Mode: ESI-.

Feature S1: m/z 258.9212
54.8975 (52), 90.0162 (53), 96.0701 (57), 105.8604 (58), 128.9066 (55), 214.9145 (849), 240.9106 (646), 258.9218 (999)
Reads as inorganic or metal-containing ion. Elutes at 0.6 min. CE 40.

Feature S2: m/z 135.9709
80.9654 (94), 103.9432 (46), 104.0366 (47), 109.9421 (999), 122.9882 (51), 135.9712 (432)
Reads as inorganic or metal-containing ion. The spectrum may be mixed. Elutes at 0.6 min. CE 40.

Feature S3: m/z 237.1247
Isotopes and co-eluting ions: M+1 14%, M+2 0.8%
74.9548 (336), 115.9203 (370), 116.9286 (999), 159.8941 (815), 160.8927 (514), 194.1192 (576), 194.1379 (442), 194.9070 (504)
C12H17N2O3-; most likely C12H18N2O3 as [M-H]-. No structure assigned. Much of the strong signal is not assigned to this ion. Elutes at 0.6 min. CE 40.

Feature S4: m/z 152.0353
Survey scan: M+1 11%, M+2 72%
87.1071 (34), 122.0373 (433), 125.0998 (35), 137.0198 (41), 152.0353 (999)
C7H6NO3-; most likely C7H7NO3 as [M-H]-. No structure assigned. Elutes at 0.6 min. CE 40.

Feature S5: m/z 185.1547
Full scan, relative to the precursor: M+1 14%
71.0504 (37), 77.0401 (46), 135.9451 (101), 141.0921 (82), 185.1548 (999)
C11H21O2-; most likely C11H22O2 as [M-H]-. No structure assigned. Elutes at 0.6 min. CE 40.
Peak formulas, by exact mass: 185.1548 precursor | 141.0921 C8H13O2- loss of C3H8 | 77.0401 C6H5- | 71.0504 C4H7O-

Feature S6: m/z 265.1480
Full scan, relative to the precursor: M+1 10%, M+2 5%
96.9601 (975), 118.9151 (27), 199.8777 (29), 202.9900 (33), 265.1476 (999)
C12H25O4S-; most likely C12H26O4S as [M-H]-. No structure assigned. Likely class: Organic sulfuric acids and derivatives. Elutes at 0.6 min. CE 40.
Peak formulas, by exact mass: 265.1476 precursor | 96.9601 HO4S-
Chance of each structure for C12H26O4S [M-H]-: Dodecyl sulfate, CCCCCCCCCCCCOS(=O)(=O)O: 0.30 | dodecan-5-yl hydrogen sulfate, CCCCCCCC(CCCC)OS(=O)(=O)O: 0.03 | something else: 0.67

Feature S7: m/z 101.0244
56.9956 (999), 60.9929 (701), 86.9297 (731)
Composition C4H5O3-; not identified further. The spectrum may be mixed. Elutes at 0.6 min. CE 40.

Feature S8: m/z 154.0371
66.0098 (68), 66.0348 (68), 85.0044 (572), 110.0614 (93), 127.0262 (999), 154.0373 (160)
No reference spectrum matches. No formula scored well. Neutral losses: HCN to 127.0262. The spectrum may be mixed. Elutes at 0.6 min. CE 40.

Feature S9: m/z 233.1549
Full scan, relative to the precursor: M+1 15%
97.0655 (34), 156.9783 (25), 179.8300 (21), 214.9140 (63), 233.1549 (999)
Composition C15H21O2-; not identified further. Elutes at 0.6 min. CE 40.

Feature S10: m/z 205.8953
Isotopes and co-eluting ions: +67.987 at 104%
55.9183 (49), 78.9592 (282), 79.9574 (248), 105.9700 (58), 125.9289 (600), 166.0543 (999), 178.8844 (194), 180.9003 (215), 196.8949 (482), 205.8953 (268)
Reads as inorganic or metal-containing ion. Elutes at 0.6 min. CE 40.

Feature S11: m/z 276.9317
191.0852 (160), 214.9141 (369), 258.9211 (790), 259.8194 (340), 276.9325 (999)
Reads as inorganic or metal-containing ion. Elutes at 0.6 min. CE 40.

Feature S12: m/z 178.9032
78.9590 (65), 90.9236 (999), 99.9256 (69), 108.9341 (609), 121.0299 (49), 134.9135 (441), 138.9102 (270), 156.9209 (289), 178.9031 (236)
Reads as inorganic or metal-containing ion. Elutes at 0.7 min. CE 40.

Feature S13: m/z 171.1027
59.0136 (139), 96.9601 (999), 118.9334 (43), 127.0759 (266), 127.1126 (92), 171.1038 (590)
Best ion formula, uncertain: C9H15O3-. The spectrum may be mixed. Elutes at 0.7 min. CE 40.

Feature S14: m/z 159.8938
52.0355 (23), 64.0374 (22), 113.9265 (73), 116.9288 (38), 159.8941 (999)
Reads as inorganic or metal-containing ion. Elutes at 0.7 min. CE 40.

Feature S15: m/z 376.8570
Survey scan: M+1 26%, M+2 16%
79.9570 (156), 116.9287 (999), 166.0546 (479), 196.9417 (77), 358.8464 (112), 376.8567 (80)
Reads as inorganic or metal-containing ion. Elutes at 0.7 min. CE 40.

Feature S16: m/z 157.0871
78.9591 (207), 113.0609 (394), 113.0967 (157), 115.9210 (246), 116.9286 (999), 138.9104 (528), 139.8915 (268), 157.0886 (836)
C8H13O3-; most likely C8H14O3 as [M-H]-. No structure assigned. The spectrum may be mixed. Elutes at 0.7 min. CE 40.

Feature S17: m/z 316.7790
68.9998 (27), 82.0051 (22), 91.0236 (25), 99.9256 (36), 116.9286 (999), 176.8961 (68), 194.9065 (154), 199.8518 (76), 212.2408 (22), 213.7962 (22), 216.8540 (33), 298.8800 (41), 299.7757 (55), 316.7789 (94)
Reads as inorganic or metal-containing ion. The spectrum may be mixed. Elutes at 0.7 min. CE 40.

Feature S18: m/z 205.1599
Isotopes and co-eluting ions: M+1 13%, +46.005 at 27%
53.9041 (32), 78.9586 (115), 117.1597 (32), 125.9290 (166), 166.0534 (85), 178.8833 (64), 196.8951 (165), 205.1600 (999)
Best ion formula, uncertain: C14H21O-. The call may need more than this one scan. Elutes at 0.7 min. CE 40.

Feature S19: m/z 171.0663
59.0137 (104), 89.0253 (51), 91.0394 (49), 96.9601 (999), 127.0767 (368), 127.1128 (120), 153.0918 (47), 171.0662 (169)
Composition C8H11O4-; not identified further. The spectrum may be mixed. Elutes at 0.7 min. CE 40.

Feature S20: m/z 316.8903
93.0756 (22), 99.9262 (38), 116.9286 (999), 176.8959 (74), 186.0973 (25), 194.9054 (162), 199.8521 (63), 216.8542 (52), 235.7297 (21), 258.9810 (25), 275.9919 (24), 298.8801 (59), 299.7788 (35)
Reads as inorganic or metal-containing ion. Elutes at 0.7 min. CE 40.

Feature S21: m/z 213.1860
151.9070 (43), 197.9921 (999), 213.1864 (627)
Composition C13H25O2-; not identified further. A better scan would help confirm this. The spectrum may be mixed. Elutes at 0.7 min. CE 40.

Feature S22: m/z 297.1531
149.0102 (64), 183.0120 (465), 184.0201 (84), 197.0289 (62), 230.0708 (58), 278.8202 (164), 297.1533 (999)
Composition C16H25O3S-; not identified further. Likely class: Benzene and substituted derivatives. A better scan would help confirm this. The spectrum may be mixed. Elutes at 0.7 min. CE 40.
Peak formulas, by exact mass: 297.1533 precursor | 184.0201 C8H8O3S-• | 183.0120 C8H7O3S-

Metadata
Instrument: Thermo Q Exactive HF-X Orbitrap
Study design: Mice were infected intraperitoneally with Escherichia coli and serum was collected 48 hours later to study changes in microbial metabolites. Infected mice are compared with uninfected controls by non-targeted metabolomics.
Run type: pooled QC
Method: negative ion data-dependent MS/MS
Sample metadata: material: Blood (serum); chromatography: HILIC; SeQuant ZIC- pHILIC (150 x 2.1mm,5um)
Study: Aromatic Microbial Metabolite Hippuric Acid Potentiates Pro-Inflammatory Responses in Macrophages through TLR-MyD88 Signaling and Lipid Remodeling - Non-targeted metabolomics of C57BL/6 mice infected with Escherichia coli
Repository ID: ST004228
